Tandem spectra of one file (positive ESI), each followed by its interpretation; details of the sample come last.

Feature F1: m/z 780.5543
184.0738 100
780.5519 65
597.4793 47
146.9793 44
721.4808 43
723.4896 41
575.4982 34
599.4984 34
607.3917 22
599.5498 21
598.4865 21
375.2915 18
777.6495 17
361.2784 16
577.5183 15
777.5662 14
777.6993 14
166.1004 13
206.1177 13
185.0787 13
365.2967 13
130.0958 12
Neutral losses: C3H9N to 721.4808. Probably PC 36:5, C44H78NO8P, as [M+H]+. Elutes at 682 s.

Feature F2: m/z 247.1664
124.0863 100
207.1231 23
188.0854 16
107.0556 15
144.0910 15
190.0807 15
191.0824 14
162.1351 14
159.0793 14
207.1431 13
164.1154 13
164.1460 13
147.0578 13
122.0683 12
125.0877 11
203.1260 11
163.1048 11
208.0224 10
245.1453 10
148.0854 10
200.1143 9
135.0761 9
Best ion formula, uncertain: C12H19N6+. Much of the strong signal is not assigned to this ion. Elutes at 684 s.

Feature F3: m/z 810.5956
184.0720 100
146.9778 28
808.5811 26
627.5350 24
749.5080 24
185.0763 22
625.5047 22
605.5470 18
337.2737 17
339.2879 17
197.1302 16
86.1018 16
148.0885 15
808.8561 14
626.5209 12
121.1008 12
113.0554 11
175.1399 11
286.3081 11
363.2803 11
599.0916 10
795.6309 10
A weak lead: PC 38:4, C46H84NO8P, [M+H]+. A better scan would help confirm this. Elutes at 685 s.

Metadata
Source given for the study: Pseudomonas aeruginosa group
Instrument: maXis
Study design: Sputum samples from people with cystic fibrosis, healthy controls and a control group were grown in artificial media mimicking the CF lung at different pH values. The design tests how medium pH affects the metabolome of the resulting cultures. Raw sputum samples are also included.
Sample metadata: health: cystic fibrosis; setting: pH 7; material: sputum culture in artificial CF medium
Study: WinCF pH Experiments
Repository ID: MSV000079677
